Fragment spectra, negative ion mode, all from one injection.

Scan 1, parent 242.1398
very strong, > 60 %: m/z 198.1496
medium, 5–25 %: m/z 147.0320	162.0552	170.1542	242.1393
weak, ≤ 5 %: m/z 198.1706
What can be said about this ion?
Best ion formula, uncertain: C12H20NO4-. RT = 25 s Collision energy 57.
Peaks: 162.0552 C9H8NO2- loss of C3H12O2; 170.1542 C10H20NO- loss of C2O3; 198.1496 C11H20NO2- loss of CO2; 242.1393 C12H20NO4- precursor

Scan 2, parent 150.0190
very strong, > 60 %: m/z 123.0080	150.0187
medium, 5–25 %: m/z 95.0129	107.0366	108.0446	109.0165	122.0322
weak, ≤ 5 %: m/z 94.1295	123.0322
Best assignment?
Best ion formula, uncertain: C7H4NO3-. RT = 25 s Collision energy 57.
Peaks: 95.0129 C5H3O2- loss of C2HNO; 150.0187 C7H4NO3- precursor
Possible structures for C7H5NO3 [M-H]- (probability): N-(3,6-dioxocyclohexa-1,4-dien-1-yl)formamide, O=CNC1=CC(=O)C=CC1=O (0.07); 1,3-benzoxazole-4,7-diol, Oc1ccc(O)c2ocnc12 (0.06); O=CNC1=CC(=O)C(=O)C=C1 (in silico) (0.05); 1,3-benzoxazole-6,7-diol, Oc1ccc2ncoc2c1O (0.03); something else (0.79)

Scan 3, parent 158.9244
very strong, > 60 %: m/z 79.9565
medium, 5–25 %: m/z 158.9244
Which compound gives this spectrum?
Likely (sulfodisulfanyl)methane, CSSS(=O)(=O)O (CH4O3S3, [M-H]-). RT = 25 s Collision energy 57.
Possible structures for CH4O3S3 [M-H]- (probability): (sulfodisulfanyl)methane, CSSS(=O)(=O)O (0.74); something else (0.26)

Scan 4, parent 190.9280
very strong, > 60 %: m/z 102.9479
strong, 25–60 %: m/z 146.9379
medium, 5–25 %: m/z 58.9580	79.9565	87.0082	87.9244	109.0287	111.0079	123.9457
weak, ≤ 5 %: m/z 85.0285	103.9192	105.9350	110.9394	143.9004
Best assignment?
Likely inorganic or metal-containing ion. RT = 26 s Collision energy 57.

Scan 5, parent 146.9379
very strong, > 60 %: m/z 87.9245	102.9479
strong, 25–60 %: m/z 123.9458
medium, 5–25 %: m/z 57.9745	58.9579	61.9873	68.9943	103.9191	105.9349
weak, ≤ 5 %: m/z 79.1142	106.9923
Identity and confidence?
Likely inorganic or metal-containing ion. RT = 26 s Collision energy 57.

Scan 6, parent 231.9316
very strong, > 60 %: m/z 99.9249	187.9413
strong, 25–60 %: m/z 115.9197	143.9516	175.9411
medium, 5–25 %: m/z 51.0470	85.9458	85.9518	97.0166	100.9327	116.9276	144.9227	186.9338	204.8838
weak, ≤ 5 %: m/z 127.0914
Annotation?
Likely inorganic or metal-containing ion. RT = 27 s Collision energy 57.

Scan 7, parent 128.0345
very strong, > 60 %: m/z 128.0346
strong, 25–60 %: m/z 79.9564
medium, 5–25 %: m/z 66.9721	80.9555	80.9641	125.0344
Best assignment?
Best ion formula, uncertain: C5H6NO3-. RT = 27 s Collision energy 57.

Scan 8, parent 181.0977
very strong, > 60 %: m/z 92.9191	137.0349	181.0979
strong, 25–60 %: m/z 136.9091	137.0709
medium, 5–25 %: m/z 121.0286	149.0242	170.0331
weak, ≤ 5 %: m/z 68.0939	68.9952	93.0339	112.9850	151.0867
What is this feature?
C9H13N2O2-; most likely C9H14N2O2 as [M-H]-. No structure assigned. RT = 27 s Collision energy 57.

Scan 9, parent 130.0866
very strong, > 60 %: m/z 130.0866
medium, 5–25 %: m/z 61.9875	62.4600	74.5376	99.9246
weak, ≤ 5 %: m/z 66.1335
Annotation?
Best ion formula, uncertain: C6H12NO2-. A better scan would help confirm this. RT = 28 s Collision energy 57.

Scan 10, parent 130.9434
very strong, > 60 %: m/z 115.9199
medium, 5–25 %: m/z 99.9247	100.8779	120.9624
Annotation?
Likely inorganic or metal-containing ion. RT = 28 s Collision energy 57.

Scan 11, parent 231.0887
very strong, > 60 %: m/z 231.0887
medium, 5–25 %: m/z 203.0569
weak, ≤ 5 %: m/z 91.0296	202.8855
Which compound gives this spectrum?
Best ion formula, uncertain: C11H11N4O2-. A better scan would help confirm this. RT = 28 s Collision energy 57.
Peaks: 91.0296 C5H3N2-; 203.0569 C9H7N4O2- loss of C2H4; 231.0887 C11H11N4O2- precursor

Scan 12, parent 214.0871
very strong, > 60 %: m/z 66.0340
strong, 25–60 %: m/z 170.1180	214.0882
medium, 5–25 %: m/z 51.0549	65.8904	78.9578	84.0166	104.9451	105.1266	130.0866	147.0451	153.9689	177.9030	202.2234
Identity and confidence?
Likely 3-phenyl-2-pyrrolylpropanoic acid, O=C(O)C(Cc1ccccc1)n1cccc1 (C13H13NO2, [M-H]-). RT = 28 s Collision energy 57.
Peaks: 66.0340 C4H4N- from *n1cccc1; 147.0451 C9H7O2- from *C(Cc1ccccc1)C(=O)O; 214.0882 C13H12NO2- precursor
Possible structures for C13H13NO2 [M-H]- (probability): 3-phenyl-2-pyrrolylpropanoic acid, O=C(O)C(Cc1ccccc1)n1cccc1 (0.78); something else (0.22)

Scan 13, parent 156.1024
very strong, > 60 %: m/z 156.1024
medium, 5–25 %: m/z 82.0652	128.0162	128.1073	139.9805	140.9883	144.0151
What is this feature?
Ion formula C8H14NO2-; adduct and structure open. RT = 29 s Collision energy 57.

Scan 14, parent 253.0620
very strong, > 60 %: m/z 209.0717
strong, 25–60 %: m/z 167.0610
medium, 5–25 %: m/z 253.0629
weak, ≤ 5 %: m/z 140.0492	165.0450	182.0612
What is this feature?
Tentatively 9H-Pyrido(3,4-b)indole-3-carboxylic acid, 1-acetyl-, CC(=O)c1nc(C(=O)O)cc2c1[nH]c1ccccc12 (C14H10N2O3, [M-H]-). Class: Harmala alkaloids. RT = 29 s Collision energy 57.
Peaks: 140.0492 C10H6N-; 167.0610 C11H7N2- loss of C3H2O3; 209.0717 C13H9N2O- loss of CO2; 253.0629 C14H9N2O3- precursor
Possible structures for C14H10N2O3 [M-H]- (probability): 9H-Pyrido(3,4-b)indole-3-carboxylic acid, 1-acetyl-, CC(=O)c1nc(C(=O)O)cc2c1[nH]c1ccccc12 (0.65); 1-acetylpyrido[3,4-b]indole-1-carboxylic acid, CC(=O)C1(C(=O)O)N=CC=C2C1=Nc1ccccc12 (0.06); 6-acetyl-9H-pyrido[3,4-b]indole-3-carboxylic acid, CC(=O)c1ccc2[nH]c3cnc(C(=O)O)cc3c2c1 (0.03); something else (0.26)

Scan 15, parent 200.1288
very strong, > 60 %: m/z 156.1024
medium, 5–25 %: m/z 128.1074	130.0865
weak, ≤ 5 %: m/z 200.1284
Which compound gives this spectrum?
C10H18NO3-; most likely C10H19NO3 as [M-H]-. No structure assigned. Class: Carboxylic acids and derivatives. The spectrum may be mixed. RT = 29 s Collision energy 57.
Peaks: 128.1074 C7H14NO- loss of C3H4O2; 130.0865 C6H12NO2- loss of C4H6O; 156.1024 C8H14NO2- loss of C2H4O; 200.1284 C10H18NO3- precursor

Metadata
MS platform: Thermo Q Exactive HF hybrid Orbitrap
Medium: Brain Heart Infusion
Run type: medium control
Dose: 20 µM
Material: bacterial growth medium
Treatment: Moxonidinehydrochloride
Dataset: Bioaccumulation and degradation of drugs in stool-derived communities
